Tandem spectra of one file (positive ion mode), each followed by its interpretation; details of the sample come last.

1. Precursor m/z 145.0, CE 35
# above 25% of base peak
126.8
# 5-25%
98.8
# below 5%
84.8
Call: Ion formula probably C6H9O4+. This spectrum alone may not be enough to confirm it. RT 8.1 min.

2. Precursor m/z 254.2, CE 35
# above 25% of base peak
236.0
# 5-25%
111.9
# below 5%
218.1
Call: Ion formula probably C13H24N3O2+. This spectrum alone may not be enough to confirm it. RT 7.2 min.

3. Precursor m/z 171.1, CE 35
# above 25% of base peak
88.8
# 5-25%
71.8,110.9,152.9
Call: Ion formula probably C9H19N2O+. This spectrum alone may not be enough to confirm it. RT 6.6 min.

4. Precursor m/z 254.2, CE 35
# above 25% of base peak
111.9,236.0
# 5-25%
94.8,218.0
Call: Ion formula probably C13H24N3O2+. This spectrum alone may not be enough to confirm it. RT 7.7 min.

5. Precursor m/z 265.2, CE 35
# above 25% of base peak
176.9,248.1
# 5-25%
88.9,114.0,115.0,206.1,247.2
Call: Ion formula probably C14H21N2O3+. This spectrum alone may not be enough to confirm it. RT 6.9 min.

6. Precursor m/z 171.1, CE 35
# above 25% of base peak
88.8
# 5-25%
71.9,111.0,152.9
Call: Ion formula probably C9H19N2O+. This spectrum alone may not be enough to confirm it. RT 7.5 min.

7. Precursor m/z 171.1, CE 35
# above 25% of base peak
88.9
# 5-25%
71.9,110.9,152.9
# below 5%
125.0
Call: Ion formula probably C9H19N2O+. This spectrum alone may not be enough to confirm it. RT 5.4 min.

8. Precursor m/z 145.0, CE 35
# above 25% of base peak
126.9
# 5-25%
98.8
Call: Ion formula probably C6H9O4+. This spectrum alone may not be enough to confirm it. RT 6.5 min.

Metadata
Organism listed for the study: Solanum lycopersicum
Mass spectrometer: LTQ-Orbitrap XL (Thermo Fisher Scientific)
This injection: dev stage: stage 3 fruit; tissue: fruit; organism: Solanum lycopersicum; isolate: KTP001
Dataset: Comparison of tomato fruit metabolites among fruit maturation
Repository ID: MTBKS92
